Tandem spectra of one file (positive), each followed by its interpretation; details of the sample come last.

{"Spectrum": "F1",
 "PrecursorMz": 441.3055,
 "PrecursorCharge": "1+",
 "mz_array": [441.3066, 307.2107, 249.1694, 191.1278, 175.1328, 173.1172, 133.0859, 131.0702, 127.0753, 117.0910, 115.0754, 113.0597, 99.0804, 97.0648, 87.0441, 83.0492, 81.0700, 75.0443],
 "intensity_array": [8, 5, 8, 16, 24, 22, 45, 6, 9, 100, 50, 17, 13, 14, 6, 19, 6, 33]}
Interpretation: By mass alone: 133.0859 C6H13O3+, 127.0753 C7H11O2+, 117.0910 C6H13O2+, 115.0754 C6H11O2+, 113.0597 C6H9O2+, 99.0804 C6H11O+, 97.0648 C6H9O+, 87.0441 C4H7O2+, 83.0492 C5H7O+, 81.0700 C6H9+, 75.0443 C3H7O2+. Commonly read as 133.0859 (polyethylene glycol unit), though other structures fit. It comes off at 359 s.

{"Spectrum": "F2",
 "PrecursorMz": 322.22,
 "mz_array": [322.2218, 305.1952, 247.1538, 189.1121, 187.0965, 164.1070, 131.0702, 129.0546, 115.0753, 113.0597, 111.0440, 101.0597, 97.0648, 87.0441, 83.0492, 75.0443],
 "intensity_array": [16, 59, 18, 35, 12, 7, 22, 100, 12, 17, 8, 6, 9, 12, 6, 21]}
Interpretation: By mass alone: 164.1070 C10H14NO+, 115.0753 C6H11O2+, 113.0597 C6H9O2+, 111.0440 C6H7O2+, 101.0597 C5H9O2+, 97.0648 C6H9O+, 87.0441 C4H7O2+, 83.0492 C5H7O+, 75.0443 C3H7O2+. It comes off at 347 s.

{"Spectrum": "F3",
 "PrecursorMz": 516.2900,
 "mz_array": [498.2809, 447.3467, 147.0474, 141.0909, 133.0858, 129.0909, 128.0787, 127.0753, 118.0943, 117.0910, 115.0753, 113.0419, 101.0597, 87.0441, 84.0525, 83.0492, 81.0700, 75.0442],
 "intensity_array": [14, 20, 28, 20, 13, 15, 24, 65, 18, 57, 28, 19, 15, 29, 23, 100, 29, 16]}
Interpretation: By mass alone: 141.0909 C8H13O2+, 127.0753 C7H11O2+, 117.0910 C6H13O2+, 115.0753 C6H11O2+, 101.0597 C5H9O2+, 87.0441 C4H7O2+, 83.0492 C5H7O+, 81.0700 C6H9+, 75.0442 C3H7O2+. It comes off at 356 s.

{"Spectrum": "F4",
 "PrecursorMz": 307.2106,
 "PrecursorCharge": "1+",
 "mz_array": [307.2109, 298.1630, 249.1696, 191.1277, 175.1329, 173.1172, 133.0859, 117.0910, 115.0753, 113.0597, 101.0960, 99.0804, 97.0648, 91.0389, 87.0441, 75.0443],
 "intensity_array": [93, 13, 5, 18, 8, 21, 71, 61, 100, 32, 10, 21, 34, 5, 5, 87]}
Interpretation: By mass alone: 133.0859 C6H13O3+, 117.0910 C6H13O2+, 115.0753 C6H11O2+, 101.0960 C6H13O+, 99.0804 C6H11O+, 97.0648 C6H9O+, 91.0389 C3H7O3+, 75.0443 C3H7O2+. Commonly read as 133.0859 (polyethylene glycol unit), though other structures fit. It comes off at 354 s.

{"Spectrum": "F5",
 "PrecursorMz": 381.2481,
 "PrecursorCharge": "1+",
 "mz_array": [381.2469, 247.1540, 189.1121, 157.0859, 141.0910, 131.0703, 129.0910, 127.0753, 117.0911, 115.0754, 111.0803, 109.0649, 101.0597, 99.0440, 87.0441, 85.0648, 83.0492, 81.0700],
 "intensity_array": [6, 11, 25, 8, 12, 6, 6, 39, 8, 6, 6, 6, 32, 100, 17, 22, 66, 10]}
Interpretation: By mass alone: 157.0859 C8H13O3+, 141.0910 C8H13O2+, 131.0703 C6H11O3+, 129.0910 C7H13O2+, 127.0753 C7H11O2+, 117.0911 C6H13O2+, 115.0754 C6H11O2+, 109.0649 C7H9O+, 101.0597 C5H9O2+, 99.0440 C5H7O2+, 87.0441 C4H7O2+, 85.0648 C5H9O+, 83.0492 C5H7O+, 81.0700 C6H9+. It comes off at 363 s.

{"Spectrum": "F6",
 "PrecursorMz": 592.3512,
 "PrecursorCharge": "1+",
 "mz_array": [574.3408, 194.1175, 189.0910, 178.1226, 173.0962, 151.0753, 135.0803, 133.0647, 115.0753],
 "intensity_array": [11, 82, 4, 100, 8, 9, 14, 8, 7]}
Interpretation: No annotation. It comes off at 347 s.

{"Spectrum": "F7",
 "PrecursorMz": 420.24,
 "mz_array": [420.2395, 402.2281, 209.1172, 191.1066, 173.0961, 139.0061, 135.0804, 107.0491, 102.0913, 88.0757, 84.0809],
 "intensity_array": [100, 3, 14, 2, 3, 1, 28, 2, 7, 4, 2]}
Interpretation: By mass alone: 135.0804 C9H11O+, 102.0913 C5H12NO+, 88.0757 C4H10NO+, 84.0809 C5H10N+. It comes off at 358 s.

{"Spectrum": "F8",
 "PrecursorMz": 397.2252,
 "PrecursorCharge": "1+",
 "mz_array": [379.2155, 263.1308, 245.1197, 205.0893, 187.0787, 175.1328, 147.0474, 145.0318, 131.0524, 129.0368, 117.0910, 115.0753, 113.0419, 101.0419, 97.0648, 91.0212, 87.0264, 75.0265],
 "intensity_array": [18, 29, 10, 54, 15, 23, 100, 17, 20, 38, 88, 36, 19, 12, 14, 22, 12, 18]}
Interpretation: By mass alone: 117.0910 C6H13O2+, 115.0753 C6H11O2+, 97.0648 C6H9O+. It comes off at 363 s.

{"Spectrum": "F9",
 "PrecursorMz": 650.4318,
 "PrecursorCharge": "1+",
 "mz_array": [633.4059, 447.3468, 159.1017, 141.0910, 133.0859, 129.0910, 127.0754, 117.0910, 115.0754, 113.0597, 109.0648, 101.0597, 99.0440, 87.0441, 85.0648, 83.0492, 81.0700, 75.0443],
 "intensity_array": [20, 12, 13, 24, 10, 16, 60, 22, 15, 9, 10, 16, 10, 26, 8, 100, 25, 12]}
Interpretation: By mass alone: 159.1017 C8H15O3+, 141.0910 C8H13O2+, 133.0859 C6H13O3+, 129.0910 C7H13O2+, 127.0754 C7H11O2+, 117.0910 C6H13O2+, 115.0754 C6H11O2+, 113.0597 C6H9O2+, 109.0648 C7H9O+, 101.0597 C5H9O2+, 99.0440 C5H7O2+, 87.0441 C4H7O2+, 85.0648 C5H9O+, 83.0492 C5H7O+, 81.0700 C6H9+, 75.0443 C3H7O2+. It comes off at 349 s.

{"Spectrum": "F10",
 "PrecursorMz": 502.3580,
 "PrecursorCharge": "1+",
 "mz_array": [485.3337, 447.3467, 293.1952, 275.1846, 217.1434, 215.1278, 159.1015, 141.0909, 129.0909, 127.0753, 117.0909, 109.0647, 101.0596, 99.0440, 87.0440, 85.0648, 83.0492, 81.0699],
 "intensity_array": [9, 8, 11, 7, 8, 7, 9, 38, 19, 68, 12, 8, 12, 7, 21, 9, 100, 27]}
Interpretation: By mass alone: 109.0647 C7H9O+, 101.0596 C5H9O2+, 87.0440 C4H7O2+, 85.0648 C5H9O+, 83.0492 C5H7O+, 81.0699 C6H9+. It comes off at 361 s.

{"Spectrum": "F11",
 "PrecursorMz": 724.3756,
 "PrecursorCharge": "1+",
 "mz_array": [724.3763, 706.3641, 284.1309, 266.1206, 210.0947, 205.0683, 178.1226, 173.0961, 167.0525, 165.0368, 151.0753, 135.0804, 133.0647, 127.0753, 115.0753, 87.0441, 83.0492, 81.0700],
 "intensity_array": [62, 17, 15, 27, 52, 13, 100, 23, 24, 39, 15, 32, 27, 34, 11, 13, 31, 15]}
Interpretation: By mass alone: 127.0753 C7H11O2+, 115.0753 C6H11O2+, 87.0441 C4H7O2+, 83.0492 C5H7O+, 81.0700 C6H9+. It comes off at 358 s.

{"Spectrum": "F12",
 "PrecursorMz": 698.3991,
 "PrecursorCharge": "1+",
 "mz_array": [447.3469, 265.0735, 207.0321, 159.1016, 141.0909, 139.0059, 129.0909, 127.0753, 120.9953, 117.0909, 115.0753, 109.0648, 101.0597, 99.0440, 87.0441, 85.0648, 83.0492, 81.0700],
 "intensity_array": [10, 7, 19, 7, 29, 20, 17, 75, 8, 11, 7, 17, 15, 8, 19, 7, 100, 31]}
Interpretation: By mass alone: 159.1016 C8H15O3+, 127.0753 C7H11O2+, 109.0648 C7H9O+, 101.0597 C5H9O2+, 99.0440 C5H7O2+, 87.0441 C4H7O2+, 85.0648 C5H9O+, 83.0492 C5H7O+, 81.0700 C6H9+. It comes off at 354 s.

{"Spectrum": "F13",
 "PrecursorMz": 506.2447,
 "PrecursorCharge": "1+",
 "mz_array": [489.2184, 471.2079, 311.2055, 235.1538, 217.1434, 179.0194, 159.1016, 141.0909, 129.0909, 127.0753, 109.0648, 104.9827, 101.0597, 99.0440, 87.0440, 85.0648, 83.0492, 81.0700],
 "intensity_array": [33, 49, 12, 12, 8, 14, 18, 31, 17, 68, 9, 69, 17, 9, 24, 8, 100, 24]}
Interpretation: By mass alone: 159.1016 C8H15O3+, 127.0753 C7H11O2+, 109.0648 C7H9O+, 101.0597 C5H9O2+, 87.0440 C4H7O2+, 85.0648 C5H9O+, 83.0492 C5H7O+, 81.0700 C6H9+. It comes off at 358 s.

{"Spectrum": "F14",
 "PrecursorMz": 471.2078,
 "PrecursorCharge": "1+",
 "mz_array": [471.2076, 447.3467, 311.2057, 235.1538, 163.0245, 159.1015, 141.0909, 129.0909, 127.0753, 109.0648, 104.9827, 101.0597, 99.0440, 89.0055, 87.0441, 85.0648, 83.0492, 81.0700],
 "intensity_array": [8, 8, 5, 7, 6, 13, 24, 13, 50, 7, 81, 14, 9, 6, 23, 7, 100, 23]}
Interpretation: By mass alone: 159.1015 C8H15O3+, 127.0753 C7H11O2+, 109.0648 C7H9O+, 101.0597 C5H9O2+, 99.0440 C5H7O2+, 87.0441 C4H7O2+, 85.0648 C5H9O+, 83.0492 C5H7O+, 81.0700 C6H9+. It comes off at 356 s.

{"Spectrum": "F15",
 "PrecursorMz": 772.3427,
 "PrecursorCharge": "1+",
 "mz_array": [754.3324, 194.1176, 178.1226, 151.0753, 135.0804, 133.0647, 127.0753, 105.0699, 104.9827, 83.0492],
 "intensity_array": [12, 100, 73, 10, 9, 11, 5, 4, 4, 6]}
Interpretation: By mass alone: 83.0492 C5H7O+. It comes off at 355 s.

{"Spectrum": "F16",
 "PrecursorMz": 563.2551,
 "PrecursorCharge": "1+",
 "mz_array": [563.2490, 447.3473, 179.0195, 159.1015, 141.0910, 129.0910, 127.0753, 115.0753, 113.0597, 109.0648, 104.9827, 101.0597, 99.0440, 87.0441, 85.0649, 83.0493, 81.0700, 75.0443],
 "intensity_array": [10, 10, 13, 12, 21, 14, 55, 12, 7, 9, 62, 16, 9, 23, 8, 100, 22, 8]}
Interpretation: By mass alone: 159.1015 C8H15O3+, 141.0910 C8H13O2+, 129.0910 C7H13O2+, 127.0753 C7H11O2+, 113.0597 C6H9O2+, 109.0648 C7H9O+, 101.0597 C5H9O2+, 99.0440 C5H7O2+, 87.0441 C4H7O2+, 85.0649 C5H9O+, 83.0493 C5H7O+, 81.0700 C6H9+, 75.0443 C3H7O2+. It comes off at 348 s.

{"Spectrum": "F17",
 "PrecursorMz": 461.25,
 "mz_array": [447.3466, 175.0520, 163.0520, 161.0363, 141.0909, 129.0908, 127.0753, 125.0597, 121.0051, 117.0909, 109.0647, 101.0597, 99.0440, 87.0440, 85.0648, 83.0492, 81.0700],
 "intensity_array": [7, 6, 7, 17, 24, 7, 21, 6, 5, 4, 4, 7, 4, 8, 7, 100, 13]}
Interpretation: By mass alone: 125.0597 C7H9O2+, 101.0597 C5H9O2+, 87.0440 C4H7O2+, 85.0648 C5H9O+, 83.0492 C5H7O+, 81.0700 C6H9+. It comes off at 362 s.

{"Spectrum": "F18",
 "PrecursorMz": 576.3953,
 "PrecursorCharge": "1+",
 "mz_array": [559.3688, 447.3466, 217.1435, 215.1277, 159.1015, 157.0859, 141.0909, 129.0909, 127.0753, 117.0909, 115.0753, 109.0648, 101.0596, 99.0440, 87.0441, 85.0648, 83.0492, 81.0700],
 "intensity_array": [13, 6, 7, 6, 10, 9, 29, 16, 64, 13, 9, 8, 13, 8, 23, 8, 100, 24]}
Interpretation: By mass alone: 159.1015 C8H15O3+, 157.0859 C8H13O3+, 109.0648 C7H9O+, 101.0596 C5H9O2+, 87.0441 C4H7O2+, 85.0648 C5H9O+, 83.0492 C5H7O+, 81.0700 C6H9+. It comes off at 359 s.

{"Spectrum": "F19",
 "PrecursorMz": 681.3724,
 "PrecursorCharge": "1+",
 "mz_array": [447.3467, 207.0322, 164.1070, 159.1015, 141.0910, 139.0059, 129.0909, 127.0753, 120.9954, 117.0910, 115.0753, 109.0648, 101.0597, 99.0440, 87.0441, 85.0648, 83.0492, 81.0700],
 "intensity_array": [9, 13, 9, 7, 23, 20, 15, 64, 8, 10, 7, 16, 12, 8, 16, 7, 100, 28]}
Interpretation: By mass alone: 164.1070 C10H14NO+, 159.1015 C8H15O3+, 141.0910 C8H13O2+, 129.0909 C7H13O2+, 127.0753 C7H11O2+, 117.0910 C6H13O2+, 115.0753 C6H11O2+, 109.0648 C7H9O+, 101.0597 C5H9O2+, 99.0440 C5H7O2+, 87.0441 C4H7O2+, 85.0648 C5H9O+, 83.0492 C5H7O+, 81.0700 C6H9+. It comes off at 356 s.

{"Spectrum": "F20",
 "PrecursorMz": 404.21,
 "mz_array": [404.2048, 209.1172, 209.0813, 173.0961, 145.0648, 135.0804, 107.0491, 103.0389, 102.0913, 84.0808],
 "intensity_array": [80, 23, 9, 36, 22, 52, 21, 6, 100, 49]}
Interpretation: By mass alone: 135.0804 C9H11O+, 107.0491 C7H7O+, 103.0389 C4H7O3+, 102.0913 C5H12NO+, 84.0808 C5H10N+. Commonly read as 84.0808 (lysine or pipecolate immonium), though other structures fit. It comes off at 351 s.

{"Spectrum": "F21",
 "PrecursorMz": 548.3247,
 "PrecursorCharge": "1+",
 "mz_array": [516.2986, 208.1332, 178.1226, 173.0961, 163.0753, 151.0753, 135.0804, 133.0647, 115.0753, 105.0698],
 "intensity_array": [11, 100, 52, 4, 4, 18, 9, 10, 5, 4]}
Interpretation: Unassigned. It comes off at 354 s.

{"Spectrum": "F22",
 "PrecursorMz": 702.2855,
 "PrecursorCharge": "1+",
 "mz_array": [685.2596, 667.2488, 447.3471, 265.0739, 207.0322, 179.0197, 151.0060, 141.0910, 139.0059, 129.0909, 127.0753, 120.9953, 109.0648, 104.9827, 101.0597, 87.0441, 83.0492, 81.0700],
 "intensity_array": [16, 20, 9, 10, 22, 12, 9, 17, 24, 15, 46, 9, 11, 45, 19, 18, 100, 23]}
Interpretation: By mass alone: 141.0910 C8H13O2+, 129.0909 C7H13O2+, 127.0753 C7H11O2+, 109.0648 C7H9O+, 101.0597 C5H9O2+, 87.0441 C4H7O2+, 83.0492 C5H7O+, 81.0700 C6H9+. It comes off at 356 s.

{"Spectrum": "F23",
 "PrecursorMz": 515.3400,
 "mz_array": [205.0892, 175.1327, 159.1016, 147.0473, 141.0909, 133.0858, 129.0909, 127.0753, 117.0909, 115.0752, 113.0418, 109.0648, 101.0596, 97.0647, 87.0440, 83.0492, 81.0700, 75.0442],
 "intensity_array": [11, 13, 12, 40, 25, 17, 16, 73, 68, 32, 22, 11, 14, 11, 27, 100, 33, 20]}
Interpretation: By mass alone: 159.1016 C8H15O3+, 109.0648 C7H9O+, 97.0647 C6H9O+, 87.0440 C4H7O2+, 83.0492 C5H7O+, 81.0700 C6H9+, 75.0442 C3H7O2+. It comes off at 357 s.

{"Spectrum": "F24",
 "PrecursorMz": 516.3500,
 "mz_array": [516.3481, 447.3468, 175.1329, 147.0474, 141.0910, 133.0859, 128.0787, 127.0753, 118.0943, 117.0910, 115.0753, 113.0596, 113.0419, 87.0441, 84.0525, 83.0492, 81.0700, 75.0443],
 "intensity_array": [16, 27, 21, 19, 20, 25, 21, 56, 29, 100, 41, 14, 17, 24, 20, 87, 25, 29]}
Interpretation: By mass alone: 141.0910 C8H13O2+, 133.0859 C6H13O3+, 127.0753 C7H11O2+, 117.0910 C6H13O2+, 115.0753 C6H11O2+, 87.0441 C4H7O2+, 83.0492 C5H7O+, 81.0700 C6H9+, 75.0443 C3H7O2+. Commonly read as 133.0859 (polyethylene glycol unit), though other structures fit. It comes off at 353 s.

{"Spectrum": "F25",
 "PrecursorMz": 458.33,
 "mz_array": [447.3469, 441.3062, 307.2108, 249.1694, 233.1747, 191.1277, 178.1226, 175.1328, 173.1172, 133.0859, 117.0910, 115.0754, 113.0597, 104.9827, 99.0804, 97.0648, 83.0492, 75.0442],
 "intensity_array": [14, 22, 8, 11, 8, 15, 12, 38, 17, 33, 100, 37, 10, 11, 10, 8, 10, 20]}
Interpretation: By mass alone: 133.0859 C6H13O3+, 117.0910 C6H13O2+, 115.0754 C6H11O2+, 113.0597 C6H9O2+, 99.0804 C6H11O+, 97.0648 C6H9O+, 83.0492 C5H7O+, 75.0442 C3H7O2+. Commonly read as 133.0859 (polyethylene glycol unit), though other structures fit. It comes off at 360 s.

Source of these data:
Source given for the study: environmental samples
Acquired on: Q Exactive
Preparation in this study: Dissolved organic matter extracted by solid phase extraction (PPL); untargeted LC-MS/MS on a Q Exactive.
Extract: solid phase extraction PPL
Setting: coral reef incubation experiment
Material: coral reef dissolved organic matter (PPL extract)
Study: Coral reef DOM - REACTOME Hawaii 2017
